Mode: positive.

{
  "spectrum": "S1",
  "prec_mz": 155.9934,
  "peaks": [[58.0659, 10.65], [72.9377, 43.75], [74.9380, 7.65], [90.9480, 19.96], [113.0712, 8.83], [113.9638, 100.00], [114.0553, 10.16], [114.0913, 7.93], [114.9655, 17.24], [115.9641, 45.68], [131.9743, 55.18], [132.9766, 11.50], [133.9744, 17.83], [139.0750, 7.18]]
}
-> No formula scored well. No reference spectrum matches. Retention time: 3.1 min.

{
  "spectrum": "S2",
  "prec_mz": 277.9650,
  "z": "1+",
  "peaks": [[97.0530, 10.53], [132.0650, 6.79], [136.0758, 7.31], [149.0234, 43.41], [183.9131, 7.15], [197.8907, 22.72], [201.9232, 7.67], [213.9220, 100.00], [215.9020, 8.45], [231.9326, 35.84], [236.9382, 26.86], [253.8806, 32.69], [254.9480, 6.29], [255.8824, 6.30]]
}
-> Likely inorganic or metal-containing ion. Retention time: 3.1 min.

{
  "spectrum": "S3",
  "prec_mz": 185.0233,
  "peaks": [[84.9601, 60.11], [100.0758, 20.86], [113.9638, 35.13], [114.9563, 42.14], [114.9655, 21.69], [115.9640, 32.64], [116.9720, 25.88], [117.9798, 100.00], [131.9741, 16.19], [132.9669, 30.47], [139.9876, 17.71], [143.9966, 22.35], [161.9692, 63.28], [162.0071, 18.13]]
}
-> Likely inorganic or metal-containing ion. Retention time: 3.1 min.

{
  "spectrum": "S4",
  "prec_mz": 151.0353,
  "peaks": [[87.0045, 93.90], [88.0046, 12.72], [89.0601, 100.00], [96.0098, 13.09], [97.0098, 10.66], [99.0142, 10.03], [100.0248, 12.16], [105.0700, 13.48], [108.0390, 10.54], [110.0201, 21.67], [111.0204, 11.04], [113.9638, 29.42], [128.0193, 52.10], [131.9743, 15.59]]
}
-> No formula scored well. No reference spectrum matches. Retention time: 3.2 min.

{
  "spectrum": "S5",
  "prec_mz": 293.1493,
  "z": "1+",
  "peaks": [[57.0342, 1.65, "C3H5O+"], [69.0340, 1.93, "C4H5O+"], [99.0442, 4.12, "C5H7O2+"], [130.0655, 1.25], [159.0915, 38.45, "C10H11N2+"], [160.0951, 1.93], [173.1068, 1.17], [247.1069, 2.09, "C13H15N2O3+ loss of C2H6O"], [293.1490, 100.00, "C15H21N2O4+ precursor"]]
}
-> Tentative composition C15H21N2O4+. Retention time: 3.1 min.
Possible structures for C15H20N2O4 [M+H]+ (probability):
- ethyl 5-[bis(2-hydroxyethyl)amino]-1H-indole-3-carboxylate, CCOC(=O)c1c[nH]c2ccc(N(CCO)CCO)cc12 7%
- 7-ethoxy-7-oxo-6-(phenylhydrazinylidene)heptanoic acid, CCOC(=O)C(CCCCC(=O)O)=NNc1ccccc1 4%
- ethyl 5-[bis(2-hydroxyethyl)amino]-1H-indole-2-carboxylate, CCOC(=O)c1cc2cc(N(CCO)CCO)ccc2[nH]1 3%
- not listed 86%

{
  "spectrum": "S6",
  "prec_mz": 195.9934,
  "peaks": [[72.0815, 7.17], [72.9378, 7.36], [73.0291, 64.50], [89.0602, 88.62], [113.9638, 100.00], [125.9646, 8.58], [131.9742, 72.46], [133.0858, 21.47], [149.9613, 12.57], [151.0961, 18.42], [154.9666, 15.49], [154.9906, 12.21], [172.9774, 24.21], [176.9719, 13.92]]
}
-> Likely inorganic or metal-containing ion. Retention time: 3.0 min.

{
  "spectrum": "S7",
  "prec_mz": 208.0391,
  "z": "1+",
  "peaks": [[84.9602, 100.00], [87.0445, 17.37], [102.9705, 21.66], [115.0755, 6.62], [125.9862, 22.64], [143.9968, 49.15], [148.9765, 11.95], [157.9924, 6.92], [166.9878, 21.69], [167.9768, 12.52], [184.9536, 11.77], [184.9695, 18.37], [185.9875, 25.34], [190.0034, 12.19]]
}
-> Likely inorganic or metal-containing ion. Retention time: 3.1 min.

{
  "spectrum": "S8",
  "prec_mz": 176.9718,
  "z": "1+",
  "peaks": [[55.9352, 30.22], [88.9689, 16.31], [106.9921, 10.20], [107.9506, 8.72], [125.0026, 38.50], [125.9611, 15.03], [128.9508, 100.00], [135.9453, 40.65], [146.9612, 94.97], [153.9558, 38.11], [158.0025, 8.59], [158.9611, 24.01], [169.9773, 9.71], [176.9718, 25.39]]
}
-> Likely inorganic or metal-containing ion. Retention time: 3.1 min.

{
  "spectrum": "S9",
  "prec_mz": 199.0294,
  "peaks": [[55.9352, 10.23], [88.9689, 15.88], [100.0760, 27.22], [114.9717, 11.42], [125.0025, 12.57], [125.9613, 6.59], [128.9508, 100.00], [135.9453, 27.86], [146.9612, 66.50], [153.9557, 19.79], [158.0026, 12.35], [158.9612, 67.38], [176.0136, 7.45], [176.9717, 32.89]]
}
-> Likely inorganic or metal-containing ion. Retention time: 3.2 min.

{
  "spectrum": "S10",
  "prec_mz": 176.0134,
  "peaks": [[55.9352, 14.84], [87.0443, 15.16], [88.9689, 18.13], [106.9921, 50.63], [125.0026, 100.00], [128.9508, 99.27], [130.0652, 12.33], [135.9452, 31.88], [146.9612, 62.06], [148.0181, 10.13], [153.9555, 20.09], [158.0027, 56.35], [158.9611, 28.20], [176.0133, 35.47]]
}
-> Precursor loses H2O to 158.0027, CO to 148.0181. No formula scored well. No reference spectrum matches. Retention time: 3.1 min.

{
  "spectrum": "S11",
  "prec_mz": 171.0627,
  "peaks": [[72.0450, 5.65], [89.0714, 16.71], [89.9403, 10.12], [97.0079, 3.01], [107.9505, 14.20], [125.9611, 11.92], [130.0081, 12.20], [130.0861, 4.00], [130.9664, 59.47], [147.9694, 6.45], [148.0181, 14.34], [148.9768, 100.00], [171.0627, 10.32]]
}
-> Tentative composition C6H12NaO4+. This spectrum alone may not be enough to confirm it. Much of the strong signal is not assigned to this ion. Retention time: 3.1 min.

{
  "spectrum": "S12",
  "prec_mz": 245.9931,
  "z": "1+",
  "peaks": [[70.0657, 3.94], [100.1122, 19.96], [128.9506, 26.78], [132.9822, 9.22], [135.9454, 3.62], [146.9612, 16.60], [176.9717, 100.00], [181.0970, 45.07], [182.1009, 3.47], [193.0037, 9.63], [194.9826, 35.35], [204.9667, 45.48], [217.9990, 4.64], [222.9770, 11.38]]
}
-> Likely inorganic or metal-containing ion. Retention time: 3.1 min.

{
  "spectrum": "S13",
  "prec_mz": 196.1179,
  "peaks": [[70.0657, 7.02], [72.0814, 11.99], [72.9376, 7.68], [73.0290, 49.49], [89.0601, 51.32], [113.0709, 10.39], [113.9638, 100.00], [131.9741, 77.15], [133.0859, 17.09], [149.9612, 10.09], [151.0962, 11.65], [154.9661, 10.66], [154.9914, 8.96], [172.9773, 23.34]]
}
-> Composition C7H18NO5+; not identified further. Much of the strong signal is not assigned to this ion. Retention time: 3.1 min.

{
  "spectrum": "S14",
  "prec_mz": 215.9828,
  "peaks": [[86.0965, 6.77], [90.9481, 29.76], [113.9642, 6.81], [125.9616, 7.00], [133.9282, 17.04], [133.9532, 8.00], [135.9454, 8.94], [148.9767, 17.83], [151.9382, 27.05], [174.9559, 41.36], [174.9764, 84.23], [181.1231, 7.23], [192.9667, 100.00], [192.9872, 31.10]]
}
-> Likely inorganic or metal-containing ion. Retention time: 3.1 min.

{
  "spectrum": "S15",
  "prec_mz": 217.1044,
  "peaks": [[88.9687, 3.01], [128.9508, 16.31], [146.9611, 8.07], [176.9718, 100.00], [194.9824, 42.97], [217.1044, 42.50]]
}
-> Likely inorganic or metal-containing ion. Retention time: 3.0 min.

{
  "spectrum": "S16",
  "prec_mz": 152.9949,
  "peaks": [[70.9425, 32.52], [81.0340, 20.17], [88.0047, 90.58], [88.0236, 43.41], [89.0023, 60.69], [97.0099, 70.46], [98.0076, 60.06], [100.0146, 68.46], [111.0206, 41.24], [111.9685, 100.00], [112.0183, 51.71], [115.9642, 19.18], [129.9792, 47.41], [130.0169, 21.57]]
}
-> No formula scored well. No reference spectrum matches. Retention time: 3.2 min.

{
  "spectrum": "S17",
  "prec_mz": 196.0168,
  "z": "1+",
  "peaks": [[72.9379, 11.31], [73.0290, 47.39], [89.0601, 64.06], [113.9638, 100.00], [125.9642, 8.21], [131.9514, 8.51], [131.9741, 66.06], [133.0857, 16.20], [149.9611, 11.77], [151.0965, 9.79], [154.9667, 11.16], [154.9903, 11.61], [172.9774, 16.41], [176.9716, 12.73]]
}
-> Reads as iron adduct ion (FeC6H10N3O+). Retention time: 3.1 min.

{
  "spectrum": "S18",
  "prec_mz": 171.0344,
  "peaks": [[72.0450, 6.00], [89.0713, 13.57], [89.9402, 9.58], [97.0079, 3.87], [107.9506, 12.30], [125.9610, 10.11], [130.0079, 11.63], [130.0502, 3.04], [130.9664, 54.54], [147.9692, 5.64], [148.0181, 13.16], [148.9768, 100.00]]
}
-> No formula scored well. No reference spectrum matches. Retention time: 3.1 min.

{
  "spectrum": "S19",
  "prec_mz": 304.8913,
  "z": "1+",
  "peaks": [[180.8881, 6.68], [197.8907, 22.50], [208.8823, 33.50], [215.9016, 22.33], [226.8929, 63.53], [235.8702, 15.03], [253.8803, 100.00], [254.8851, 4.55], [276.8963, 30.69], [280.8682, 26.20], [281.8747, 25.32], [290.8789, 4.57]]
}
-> Likely inorganic or metal-containing ion. Retention time: 3.1 min.

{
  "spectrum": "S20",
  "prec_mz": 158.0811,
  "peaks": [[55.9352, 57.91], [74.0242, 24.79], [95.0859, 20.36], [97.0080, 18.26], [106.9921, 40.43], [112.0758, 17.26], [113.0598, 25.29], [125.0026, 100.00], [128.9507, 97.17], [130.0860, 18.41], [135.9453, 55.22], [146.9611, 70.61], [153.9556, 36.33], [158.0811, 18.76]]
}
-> Tentative composition C7H12NO3+. Much of the strong signal is not assigned to this ion. Retention time: 3.1 min.

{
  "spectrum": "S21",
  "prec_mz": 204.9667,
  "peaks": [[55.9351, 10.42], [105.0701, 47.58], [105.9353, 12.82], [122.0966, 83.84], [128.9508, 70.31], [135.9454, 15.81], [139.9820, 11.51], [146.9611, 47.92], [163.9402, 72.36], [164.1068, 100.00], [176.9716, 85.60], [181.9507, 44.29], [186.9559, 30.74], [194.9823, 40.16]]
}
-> Reads as iron adduct ion (FeC4H7NO5+). Retention time: 3.1 min.

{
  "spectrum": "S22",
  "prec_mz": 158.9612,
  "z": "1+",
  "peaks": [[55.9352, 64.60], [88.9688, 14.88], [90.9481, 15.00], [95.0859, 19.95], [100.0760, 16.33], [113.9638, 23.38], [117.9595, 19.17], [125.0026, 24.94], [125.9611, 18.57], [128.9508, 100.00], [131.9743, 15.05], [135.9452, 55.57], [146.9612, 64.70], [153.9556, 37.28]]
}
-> Likely inorganic or metal-containing ion. Retention time: 3.2 min.

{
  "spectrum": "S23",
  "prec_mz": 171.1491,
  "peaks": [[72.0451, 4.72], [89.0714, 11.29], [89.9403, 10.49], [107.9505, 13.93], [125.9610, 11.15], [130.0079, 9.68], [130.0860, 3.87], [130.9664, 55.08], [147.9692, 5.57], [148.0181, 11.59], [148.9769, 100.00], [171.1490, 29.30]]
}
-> Tentative composition C9H19N2O+. Much of the strong signal is not assigned to this ion. Retention time: 3.2 min.

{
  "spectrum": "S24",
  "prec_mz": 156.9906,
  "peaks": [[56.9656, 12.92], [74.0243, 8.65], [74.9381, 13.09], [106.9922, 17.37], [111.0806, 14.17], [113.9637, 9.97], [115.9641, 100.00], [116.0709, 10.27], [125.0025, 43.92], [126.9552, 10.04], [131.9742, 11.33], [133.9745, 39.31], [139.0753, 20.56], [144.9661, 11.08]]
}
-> No formula scored well. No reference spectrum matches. Retention time: 3.1 min.

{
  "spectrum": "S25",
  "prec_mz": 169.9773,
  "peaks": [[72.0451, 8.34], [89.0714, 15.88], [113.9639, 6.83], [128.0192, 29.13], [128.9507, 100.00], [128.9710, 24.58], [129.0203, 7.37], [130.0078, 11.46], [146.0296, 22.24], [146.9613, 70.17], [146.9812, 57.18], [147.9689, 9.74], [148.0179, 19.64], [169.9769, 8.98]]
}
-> Reads as iron adduct ion (FeC4H6N2O2+). Retention time: 3.1 min.

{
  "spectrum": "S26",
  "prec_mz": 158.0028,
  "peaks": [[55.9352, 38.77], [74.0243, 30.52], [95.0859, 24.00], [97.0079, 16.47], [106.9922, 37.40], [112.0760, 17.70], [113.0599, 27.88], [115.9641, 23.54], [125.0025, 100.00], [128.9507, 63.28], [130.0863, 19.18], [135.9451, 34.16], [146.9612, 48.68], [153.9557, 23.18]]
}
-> Reads as iron adduct ion (FeC5H10O2+). Retention time: 3.1 min.

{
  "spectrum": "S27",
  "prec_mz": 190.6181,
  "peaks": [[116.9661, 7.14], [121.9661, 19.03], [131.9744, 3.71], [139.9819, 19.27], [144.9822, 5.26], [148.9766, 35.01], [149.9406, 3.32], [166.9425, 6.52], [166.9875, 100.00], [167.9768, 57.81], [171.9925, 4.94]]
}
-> Likely inorganic or metal-containing ion. Retention time: 3.1 min.

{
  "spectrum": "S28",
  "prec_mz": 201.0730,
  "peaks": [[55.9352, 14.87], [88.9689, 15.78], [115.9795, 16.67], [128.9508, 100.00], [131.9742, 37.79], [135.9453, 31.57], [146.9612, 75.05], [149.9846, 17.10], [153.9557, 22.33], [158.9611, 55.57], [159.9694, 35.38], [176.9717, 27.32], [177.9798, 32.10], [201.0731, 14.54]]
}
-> Likely inorganic or metal-containing ion. Retention time: 3.0 min.

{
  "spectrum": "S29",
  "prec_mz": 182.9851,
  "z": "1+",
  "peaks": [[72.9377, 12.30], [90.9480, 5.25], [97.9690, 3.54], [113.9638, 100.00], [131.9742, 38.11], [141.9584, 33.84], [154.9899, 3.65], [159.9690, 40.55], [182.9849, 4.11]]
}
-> Likely inorganic or metal-containing ion. Retention time: 3.2 min.

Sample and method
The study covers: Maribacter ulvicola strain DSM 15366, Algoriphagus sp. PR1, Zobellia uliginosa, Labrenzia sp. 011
Study design: Marine bacteria were cultured in marine broth and extracted by solid-phase extraction with stepwise methanol elution (20, 50, 100%). The data are for metabolite profiling of the extracts, with no defined comparison.
Extract: SPE with methanol steps (20, 50, 100%)
Medium: marine broth
Data set: SPE extracts of four marine bacteria cultured in marine broth
